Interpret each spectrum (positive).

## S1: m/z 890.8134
563.617 117
565.656 73
575.646 34
577.653 213
579.643 35
589.660 333 C42H85+
591.652 999
593.666 101
603.642 335 C42H83O+
605.658 349 C42H85O+
617.656 245 C43H85O+
619.693 162
631.681 71
873.931 214
What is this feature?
Tentative composition C56H108NO6+. Retention 4294 s.

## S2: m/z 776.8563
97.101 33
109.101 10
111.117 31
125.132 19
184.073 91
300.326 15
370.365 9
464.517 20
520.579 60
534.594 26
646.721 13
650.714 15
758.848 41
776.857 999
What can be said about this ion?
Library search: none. No confident formula. Precursor loses H2O to 758.848. Small ions: 125.132 C9H17+, 111.117 C8H15+, 109.101 C8H13+, 97.101 C7H13+. Retention 4347 s.

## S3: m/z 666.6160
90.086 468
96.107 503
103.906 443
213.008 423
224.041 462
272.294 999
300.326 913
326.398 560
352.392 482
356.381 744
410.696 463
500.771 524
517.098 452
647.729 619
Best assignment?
Tentative composition C45H80NO2+. This scan alone may not settle the call. Retention 4328 s.

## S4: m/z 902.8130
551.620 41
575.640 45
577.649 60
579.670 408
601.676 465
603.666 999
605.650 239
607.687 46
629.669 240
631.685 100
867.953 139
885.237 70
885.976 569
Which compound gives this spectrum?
Ion formula C57H108NO6+; adduct and structure open. Retention 4294 s.

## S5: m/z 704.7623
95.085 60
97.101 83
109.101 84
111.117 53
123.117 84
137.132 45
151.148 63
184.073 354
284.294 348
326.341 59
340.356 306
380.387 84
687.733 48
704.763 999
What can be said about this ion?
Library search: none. No confident formula. Precursor loses NH3 to 687.733. Small ions: 151.148 C11H19+, 137.132 C10H17+, 123.117 C9H15+, 111.117 C8H15+, 109.101 C8H13+, 97.101 C7H13+, 95.085 C7H11+. Retention 4298 s.

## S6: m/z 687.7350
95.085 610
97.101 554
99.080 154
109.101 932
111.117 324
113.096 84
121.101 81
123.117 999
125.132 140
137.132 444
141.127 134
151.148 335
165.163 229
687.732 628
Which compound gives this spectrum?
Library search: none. Candidate ion formulas, none certain: C48H95O+, score 0.27. Small ions: 151.148 C11H19+, 137.132 C10H17+, 125.132 C9H17+, 123.117 C9H15+, 121.101 C9H13+, 111.117 C8H15+, 109.101 C8H13+, 97.101 C7H13+, 95.085 C7H11+. Retention 4296 s.

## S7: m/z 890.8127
564.735 108
577.640 109
578.668 205
589.692 105
590.657 218 C41H84N+
591.687 503
592.675 999 C41H86N+
603.663 167
604.669 351 C42H86N+
605.695 118 C43H89+
606.680 261
618.701 220
620.686 106
874.966 297
What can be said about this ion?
Tentative composition C56H108NO6+. Retention 4287 s.

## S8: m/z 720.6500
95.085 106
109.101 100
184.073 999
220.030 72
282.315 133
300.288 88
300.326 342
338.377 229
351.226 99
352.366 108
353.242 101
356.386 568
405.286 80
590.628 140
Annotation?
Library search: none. No confident formula. Small ions: 109.101 C8H13+, 95.085 C7H11+. Retention 4352 s.

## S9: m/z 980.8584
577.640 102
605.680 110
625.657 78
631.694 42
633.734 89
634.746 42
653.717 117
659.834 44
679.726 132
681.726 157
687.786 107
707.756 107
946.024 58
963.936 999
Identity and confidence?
Tentative composition C63H114NO6+. Much of the strong signal is not assigned to this ion. Retention 4300 s.

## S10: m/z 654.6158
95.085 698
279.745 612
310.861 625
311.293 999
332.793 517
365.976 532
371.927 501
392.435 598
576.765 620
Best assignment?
Tentative composition C44H80NO2+. This scan alone may not settle the call. Retention 4352 s.

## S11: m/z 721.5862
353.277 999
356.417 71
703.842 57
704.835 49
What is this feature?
Tentative composition C49H78NaO2+. This scan alone may not settle the call. Retention 4316 s.

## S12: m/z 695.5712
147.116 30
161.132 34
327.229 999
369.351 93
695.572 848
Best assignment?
Likely the lipid CE 20:4 (C47H76O2, [M+Na]+). Retention 4316 s.

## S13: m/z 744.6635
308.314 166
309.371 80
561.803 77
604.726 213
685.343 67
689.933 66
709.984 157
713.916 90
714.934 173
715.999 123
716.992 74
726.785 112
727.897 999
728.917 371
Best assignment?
Tentative composition C51H86NO2+. Retention 4358 s.

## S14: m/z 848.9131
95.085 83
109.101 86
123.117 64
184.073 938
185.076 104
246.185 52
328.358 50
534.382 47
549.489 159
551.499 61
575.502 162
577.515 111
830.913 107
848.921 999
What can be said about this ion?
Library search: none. No confident formula. Small ions: 123.117 C9H15+, 109.101 C8H13+, 95.085 C7H11+. Retention 4338 s.

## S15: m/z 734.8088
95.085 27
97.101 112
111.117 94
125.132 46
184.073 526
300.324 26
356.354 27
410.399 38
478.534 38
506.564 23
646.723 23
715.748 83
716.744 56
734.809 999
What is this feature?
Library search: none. No confident formula. Small ions: 125.132 C9H17+, 111.117 C8H15+, 97.101 C7H13+, 95.085 C7H11+. Retention 4300 s.

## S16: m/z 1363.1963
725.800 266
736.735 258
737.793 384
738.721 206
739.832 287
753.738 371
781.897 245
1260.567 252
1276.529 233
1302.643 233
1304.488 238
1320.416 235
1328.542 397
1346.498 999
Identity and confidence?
Tentative composition C94H156NO4+. This ion alone may not settle the call. Much of the strong signal is not assigned to this ion. Retention 4309 s.

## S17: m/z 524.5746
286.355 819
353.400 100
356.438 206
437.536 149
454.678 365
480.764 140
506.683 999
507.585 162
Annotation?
Tentative composition C35H74NO+. This scan alone may not settle the call. Retention 4296 s.

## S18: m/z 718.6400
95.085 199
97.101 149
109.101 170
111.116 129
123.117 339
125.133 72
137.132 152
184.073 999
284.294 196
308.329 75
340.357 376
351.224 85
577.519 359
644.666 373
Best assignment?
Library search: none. No confident formula. Small ions: 137.132 C10H17+, 125.133 C9H17+, 123.117 C9H15+, 111.116 C8H15+, 97.101 C7H13+, 95.085 C7H11+. Retention 4311 s.

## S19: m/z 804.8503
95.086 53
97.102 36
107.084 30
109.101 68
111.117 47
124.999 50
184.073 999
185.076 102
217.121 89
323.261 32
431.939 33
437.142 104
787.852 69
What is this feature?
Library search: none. No confident formula. Small ions: 109.101 C8H13+, 95.086 C7H11+. Retention 4302 s.

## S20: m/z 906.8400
95.085 287 C7H11+
97.101 166 C7H13+
109.101 227 C8H13+
265.252 170 C18H33O+
266.255 145
577.517 176 C37H69O4+
578.520 283
579.524 295
604.536 393
605.542 652
606.552 907
607.555 999
632.566 189
633.572 298
What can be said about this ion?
Tentative composition C57H112NO6+. Likely class: Glycerolipids. Retention 4305 s.

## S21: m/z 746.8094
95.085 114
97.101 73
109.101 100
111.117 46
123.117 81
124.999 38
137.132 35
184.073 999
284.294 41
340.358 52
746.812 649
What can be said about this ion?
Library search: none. No confident formula. Small ions: 123.117 C9H15+, 109.101 C8H13+, 97.101 C7H13+, 95.085 C7H11+. Retention 4348 s.

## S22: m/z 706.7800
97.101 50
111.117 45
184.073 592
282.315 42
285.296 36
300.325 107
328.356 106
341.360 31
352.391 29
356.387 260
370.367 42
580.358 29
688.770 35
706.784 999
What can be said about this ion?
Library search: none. No confident formula. Small ions: 111.117 C8H15+, 97.101 C7H13+. Retention 4301 s.

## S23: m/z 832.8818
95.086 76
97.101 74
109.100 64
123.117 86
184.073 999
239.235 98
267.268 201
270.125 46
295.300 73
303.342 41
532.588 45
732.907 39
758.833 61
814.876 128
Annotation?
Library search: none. No confident formula. Precursor loses H2O to 814.876. Small ions: 123.117 C9H15+, 97.101 C7H13+, 95.086 C7H11+. Retention 4329 s.

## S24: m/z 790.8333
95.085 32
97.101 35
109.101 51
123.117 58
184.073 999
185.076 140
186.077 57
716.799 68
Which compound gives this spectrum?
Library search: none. No confident formula. Small ions: 123.117 C9H15+, 109.101 C8H13+. Retention 4290 s.

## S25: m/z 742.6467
95.086 725 C7H11+
97.101 748 C7H13+
107.085 273 C8H11+
109.101 999 C8H13+
111.117 300 C8H15+
121.101 515 C9H13+
123.117 833 C9H15+
137.132 330 C10H17+
601.646 457
610.674 274
611.677 565
612.683 476
630.687 375
725.771 350
What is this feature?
Tentative composition C51H84NO2+. This scan alone may not settle the call. Retention 4322 s.

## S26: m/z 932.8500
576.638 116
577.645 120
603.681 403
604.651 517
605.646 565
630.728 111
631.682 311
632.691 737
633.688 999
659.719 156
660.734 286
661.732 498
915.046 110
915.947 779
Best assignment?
Tentative composition C59H112NO6+. The selected precursor is its M+2 isotope peak. Retention 4313 s.

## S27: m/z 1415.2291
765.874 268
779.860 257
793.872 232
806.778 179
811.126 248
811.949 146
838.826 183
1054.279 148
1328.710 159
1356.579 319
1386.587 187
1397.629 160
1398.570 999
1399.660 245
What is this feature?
Tentative composition C98H160NO4+. This ion alone may not settle the call. Much of the strong signal is not assigned to this ion. Retention 4316 s.

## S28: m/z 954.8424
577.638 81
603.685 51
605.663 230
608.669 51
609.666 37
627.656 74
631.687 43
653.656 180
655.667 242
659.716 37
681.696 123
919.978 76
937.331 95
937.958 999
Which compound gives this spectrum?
Tentative composition C61H112NO6+. Much of the strong signal is not assigned to this ion. Retention 4291 s.

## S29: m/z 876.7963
549.603 71
551.706 89
575.651 422 C41H83+
576.795 31
577.649 999
579.661 444
603.644 668 C42H83O+
604.284 32
605.665 356
631.695 32
859.869 184
Which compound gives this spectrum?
Ion formula C55H106NO6+; adduct and structure open. This scan alone may not settle the call. Retention 4285 s.

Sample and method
Sample origin: Homo sapiens
Acquired on: LTQ Orbitrap Velos
Material: primary lung fibroblasts
Method: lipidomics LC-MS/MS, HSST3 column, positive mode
Treatment: icMERS-CoV infection
Time: 0 h
Dataset: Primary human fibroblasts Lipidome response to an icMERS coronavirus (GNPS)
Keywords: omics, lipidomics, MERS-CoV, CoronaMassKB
